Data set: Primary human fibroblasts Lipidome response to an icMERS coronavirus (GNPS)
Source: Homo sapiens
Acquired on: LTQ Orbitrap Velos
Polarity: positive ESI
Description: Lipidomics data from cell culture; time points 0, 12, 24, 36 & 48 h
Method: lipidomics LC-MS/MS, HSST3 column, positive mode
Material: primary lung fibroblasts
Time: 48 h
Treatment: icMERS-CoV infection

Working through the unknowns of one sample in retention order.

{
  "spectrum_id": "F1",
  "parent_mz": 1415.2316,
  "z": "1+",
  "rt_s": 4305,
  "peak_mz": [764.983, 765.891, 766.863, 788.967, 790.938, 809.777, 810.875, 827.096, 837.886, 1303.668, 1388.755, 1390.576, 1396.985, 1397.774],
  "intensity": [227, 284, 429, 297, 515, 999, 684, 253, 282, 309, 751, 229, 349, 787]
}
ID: Tentative composition C98H160NO4+. Another ion of the same compound would help confirm this. Much of the strong signal is not assigned to this ion.

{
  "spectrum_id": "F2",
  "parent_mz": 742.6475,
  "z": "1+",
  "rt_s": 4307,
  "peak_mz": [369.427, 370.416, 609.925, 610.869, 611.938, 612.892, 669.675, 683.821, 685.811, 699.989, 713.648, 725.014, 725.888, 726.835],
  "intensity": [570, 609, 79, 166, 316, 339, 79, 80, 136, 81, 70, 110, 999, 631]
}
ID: Tentative composition C51H84NO2+. This scan alone may not settle the call. Much of the strong signal is not assigned to this ion.

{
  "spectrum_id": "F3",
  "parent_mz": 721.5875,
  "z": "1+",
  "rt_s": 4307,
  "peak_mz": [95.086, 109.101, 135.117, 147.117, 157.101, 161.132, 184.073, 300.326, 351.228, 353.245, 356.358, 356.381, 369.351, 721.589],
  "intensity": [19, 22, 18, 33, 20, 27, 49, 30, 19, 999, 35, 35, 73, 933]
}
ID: Tentatively the lipid CE 22:5 (C49H78O2, [M+Na]+).

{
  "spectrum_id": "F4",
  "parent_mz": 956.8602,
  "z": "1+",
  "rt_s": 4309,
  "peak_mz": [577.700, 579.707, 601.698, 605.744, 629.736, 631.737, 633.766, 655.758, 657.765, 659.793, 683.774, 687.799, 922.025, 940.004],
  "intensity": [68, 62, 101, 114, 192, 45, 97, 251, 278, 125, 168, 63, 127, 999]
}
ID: Tentative composition C61H114NO6+.

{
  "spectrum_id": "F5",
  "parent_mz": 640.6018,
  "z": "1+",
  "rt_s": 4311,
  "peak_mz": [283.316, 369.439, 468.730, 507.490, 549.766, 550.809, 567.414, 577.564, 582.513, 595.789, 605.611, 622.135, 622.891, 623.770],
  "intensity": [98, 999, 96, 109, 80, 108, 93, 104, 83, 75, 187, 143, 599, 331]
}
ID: Tentative composition C43H78NO2+. This scan alone may not settle the call.

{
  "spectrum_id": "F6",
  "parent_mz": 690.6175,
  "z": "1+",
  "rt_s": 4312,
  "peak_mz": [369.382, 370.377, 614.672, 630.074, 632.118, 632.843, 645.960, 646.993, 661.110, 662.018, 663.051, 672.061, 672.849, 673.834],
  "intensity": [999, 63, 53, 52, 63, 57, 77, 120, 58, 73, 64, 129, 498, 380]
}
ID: Tentative composition C47H80NO2+. This scan alone may not settle the call.

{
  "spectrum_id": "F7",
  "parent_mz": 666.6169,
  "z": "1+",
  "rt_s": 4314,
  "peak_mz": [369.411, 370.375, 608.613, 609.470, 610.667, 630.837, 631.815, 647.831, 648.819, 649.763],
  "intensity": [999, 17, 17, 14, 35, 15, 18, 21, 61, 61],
  "annotation": ["C25H53O+", "", "", "", "", "", "", "", "", ""]
}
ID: Probably CE 18:2, C45H76O2, as [M+NH4]+. This scan alone may not settle the call.

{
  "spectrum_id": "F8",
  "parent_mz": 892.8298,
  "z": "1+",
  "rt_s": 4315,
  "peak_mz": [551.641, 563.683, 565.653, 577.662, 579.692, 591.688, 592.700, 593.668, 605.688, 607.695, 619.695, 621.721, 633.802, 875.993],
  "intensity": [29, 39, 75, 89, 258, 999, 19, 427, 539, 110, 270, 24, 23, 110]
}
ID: Tentative composition C56H110NO6+. This scan alone may not settle the call.

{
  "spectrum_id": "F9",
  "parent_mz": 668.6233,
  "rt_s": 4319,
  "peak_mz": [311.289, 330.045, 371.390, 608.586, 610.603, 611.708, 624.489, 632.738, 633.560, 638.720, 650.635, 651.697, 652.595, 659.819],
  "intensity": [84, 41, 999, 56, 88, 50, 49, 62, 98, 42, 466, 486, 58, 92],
  "annotation": ["", "", "C24H51O2+", "", "", "", "", "", "", "", "", "", "", ""]
}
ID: Tentative composition C41H82NO5+. This scan alone may not settle the call.

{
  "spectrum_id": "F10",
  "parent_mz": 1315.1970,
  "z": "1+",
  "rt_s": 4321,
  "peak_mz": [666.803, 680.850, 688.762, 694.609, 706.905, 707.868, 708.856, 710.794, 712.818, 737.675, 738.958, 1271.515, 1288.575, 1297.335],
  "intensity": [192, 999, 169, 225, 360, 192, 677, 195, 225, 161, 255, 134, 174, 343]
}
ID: Tentative composition C90H156NO4+. Another ion of the same compound would help confirm this. Much of the strong signal is not assigned to this ion.

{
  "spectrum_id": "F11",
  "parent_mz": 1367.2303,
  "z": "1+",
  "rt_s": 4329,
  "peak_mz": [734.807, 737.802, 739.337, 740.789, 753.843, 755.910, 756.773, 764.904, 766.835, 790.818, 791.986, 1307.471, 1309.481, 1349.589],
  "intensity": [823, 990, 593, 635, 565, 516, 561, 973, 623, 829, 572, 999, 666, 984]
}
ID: Composition C94H160NO4+; not identified further. Another ion of the same compound would help confirm this. Much of the strong signal is not assigned to this ion.

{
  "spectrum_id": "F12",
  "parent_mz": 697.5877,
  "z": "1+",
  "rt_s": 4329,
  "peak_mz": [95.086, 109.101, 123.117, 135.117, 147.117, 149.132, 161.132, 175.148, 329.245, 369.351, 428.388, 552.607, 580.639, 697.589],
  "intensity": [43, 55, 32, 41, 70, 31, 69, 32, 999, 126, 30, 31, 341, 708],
  "annotation": ["C7H11+", "C8H13+", "", "C10H15+", "C11H15+", "", "C12H17+", "", "C20H34NaO2+", "", "", "", "", "C47H78NaO2+ (precursor)"]
}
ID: C47H78NaO2+; most likely C47H78O2 as [M+Na]+. No structure assigned. Likely class: Steroids and steroid derivatives.

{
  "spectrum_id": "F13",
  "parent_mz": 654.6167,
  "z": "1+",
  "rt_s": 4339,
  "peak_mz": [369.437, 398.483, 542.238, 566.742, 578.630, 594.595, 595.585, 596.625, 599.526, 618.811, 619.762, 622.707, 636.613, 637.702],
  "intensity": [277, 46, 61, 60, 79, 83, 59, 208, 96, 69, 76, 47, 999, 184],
  "annotation": ["", "", "", "", "", "C42H76N+ (C2H4O2 lost)", "C42H75O+ (C2H5NO lost)", "", "", "", "", "", "C44H78NO+ (H2O lost)", ""]
}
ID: Tentative composition C44H80NO2+.

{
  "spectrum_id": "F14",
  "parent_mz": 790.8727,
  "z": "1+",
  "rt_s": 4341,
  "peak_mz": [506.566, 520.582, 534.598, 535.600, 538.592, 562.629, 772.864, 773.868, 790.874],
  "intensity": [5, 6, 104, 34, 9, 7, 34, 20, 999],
  "annotation": ["C35H72N+", "C36H74N+", "C37H76N+", "", "C36H76NO+", "C39H80N+", "C54H110N+ (H2O lost)", "", "C54H112NO+ (precursor)"]
}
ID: Tentatively N,N-dioctadecyloctadecan-1-amine oxide, CCCCCCCCCCCCCCCCCC[N+]([O-])(CCCCCCCCCCCCCCCCCC)CCCCCCCCCCCCCCCCCC or a related isomer (C54H111NO, [M+H]+).
Chance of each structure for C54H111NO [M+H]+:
  N,N-dioctadecyloctadecan-1-amine oxide, CCCCCCCCCCCCCCCCCC[N+]([O-])(CCCCCCCCCCCCCCCCCC)CCCCCCCCCCCCCCCCCC (60%)
  not listed (40%)

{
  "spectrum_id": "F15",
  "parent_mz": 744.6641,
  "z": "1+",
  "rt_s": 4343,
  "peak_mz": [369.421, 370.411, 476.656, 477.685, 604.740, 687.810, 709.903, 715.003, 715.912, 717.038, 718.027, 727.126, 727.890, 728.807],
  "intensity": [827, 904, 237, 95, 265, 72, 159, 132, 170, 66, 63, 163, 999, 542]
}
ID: Tentative composition C51H86NO2+. This scan alone may not settle the call. Much of the strong signal is not assigned to this ion.

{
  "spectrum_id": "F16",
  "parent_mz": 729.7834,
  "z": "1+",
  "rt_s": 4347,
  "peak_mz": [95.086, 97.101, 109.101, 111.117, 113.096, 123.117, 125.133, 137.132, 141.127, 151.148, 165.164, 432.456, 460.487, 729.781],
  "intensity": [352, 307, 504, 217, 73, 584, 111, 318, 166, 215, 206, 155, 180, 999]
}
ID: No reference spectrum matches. Candidate ion formulas, none certain: C51H101O+ 0.55. If right, neutral C51H100O, [M+H]+. Assuming C51H101O+: main product ions: 165.164 C12H21+, 151.148 C11H19+, 141.127 C9H17O+, 137.132 C10H17+, 125.133 C9H17+, 123.117 C9H15+, 113.096 C7H13O+, 111.117 C8H15+, 109.101 C8H13+, 97.101 C7H13+, 95.086 C7H11+.

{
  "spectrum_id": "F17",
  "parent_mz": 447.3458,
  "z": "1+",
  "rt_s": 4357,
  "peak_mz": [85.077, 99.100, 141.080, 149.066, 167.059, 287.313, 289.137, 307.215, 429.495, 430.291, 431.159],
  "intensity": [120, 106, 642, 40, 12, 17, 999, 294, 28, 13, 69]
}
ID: Tentative composition C28H47O4+. This scan alone may not settle the call. Much of the strong signal is not assigned to this ion.

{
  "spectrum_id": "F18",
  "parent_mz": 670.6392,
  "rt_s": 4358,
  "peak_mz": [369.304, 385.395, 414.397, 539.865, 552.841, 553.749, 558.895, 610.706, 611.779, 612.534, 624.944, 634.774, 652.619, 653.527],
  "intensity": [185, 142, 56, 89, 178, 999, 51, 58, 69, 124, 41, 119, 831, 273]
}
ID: Reads as inorganic or metal-containing ion. This scan alone may not settle the call.

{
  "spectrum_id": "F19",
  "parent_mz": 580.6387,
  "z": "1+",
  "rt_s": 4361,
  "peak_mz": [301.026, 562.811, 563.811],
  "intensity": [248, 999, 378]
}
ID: Composition C39H82NO+; not identified further. This scan alone may not settle the call.

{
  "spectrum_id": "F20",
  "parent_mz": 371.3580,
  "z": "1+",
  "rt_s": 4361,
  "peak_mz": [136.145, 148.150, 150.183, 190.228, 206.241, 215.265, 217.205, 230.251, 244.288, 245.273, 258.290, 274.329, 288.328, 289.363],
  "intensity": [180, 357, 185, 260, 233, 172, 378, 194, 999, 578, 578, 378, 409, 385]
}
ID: Tentative composition C27H45+. The selected precursor is its M+2 isotope peak.

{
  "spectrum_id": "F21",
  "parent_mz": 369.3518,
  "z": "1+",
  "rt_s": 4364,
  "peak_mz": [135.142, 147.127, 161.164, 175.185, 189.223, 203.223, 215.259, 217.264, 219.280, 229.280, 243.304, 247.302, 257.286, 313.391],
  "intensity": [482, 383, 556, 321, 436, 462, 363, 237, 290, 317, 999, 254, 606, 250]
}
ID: Composition C27H45+; not identified further. This scan alone may not settle the call. Much of the strong signal is not assigned to this ion.

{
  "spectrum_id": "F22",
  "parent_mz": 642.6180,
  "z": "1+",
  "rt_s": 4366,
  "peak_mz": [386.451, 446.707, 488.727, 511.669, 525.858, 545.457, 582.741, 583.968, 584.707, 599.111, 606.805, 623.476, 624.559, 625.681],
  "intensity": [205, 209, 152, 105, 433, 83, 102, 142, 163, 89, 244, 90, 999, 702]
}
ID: Tentative composition C43H80NO2+. This scan alone may not settle the call.

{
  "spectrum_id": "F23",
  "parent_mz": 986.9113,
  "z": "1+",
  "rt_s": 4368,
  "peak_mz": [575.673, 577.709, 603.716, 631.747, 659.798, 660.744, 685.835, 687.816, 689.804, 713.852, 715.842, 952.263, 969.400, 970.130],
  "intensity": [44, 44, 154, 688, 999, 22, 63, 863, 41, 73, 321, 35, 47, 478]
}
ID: Tentative composition C63H120NO6+.

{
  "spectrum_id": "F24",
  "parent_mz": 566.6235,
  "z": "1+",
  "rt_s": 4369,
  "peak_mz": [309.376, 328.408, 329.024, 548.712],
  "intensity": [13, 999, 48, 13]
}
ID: Composition C38H80NO+; not identified further. This scan alone may not settle the call.

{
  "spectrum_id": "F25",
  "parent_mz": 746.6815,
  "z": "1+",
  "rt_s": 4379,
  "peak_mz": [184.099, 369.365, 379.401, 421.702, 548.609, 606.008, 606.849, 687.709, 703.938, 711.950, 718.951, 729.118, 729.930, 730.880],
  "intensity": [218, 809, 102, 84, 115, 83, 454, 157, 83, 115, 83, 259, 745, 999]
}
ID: Tentative composition C51H88NO2+. This scan alone may not settle the call.

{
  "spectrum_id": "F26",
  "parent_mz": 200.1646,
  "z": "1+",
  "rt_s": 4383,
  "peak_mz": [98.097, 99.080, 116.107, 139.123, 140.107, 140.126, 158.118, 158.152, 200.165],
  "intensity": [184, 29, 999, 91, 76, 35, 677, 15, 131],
  "annotation": ["C6H12N+", "", "C6H14NO+ (C5H8O lost)", "", "C8H14NO+ (C3H8O lost)", "", "C8H16NO2+ (C3H6 lost)", "", "C11H22NO2+ (precursor)"]
}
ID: C11H22NO2+; most likely C11H21NO2 as [M+H]+. No structure assigned.

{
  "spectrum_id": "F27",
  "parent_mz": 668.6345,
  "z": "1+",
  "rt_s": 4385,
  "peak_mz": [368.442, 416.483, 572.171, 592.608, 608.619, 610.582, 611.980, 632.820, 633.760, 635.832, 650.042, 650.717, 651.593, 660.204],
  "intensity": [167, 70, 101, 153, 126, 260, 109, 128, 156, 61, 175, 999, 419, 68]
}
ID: Tentative composition C45H82NO2+. This scan alone may not settle the call.

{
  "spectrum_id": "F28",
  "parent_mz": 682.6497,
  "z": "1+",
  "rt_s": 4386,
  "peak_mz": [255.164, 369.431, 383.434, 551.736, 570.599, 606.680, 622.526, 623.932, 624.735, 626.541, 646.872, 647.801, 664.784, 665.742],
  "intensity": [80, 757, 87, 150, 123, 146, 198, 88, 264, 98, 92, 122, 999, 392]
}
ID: Tentative composition C46H84NO2+. This scan alone may not settle the call.

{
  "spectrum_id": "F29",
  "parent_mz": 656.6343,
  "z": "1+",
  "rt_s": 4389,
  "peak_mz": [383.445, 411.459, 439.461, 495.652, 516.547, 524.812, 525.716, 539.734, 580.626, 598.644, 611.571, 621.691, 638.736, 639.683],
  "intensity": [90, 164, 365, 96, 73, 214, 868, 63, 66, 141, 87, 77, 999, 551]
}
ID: Tentative composition C44H82NO2+. This scan alone may not settle the call.
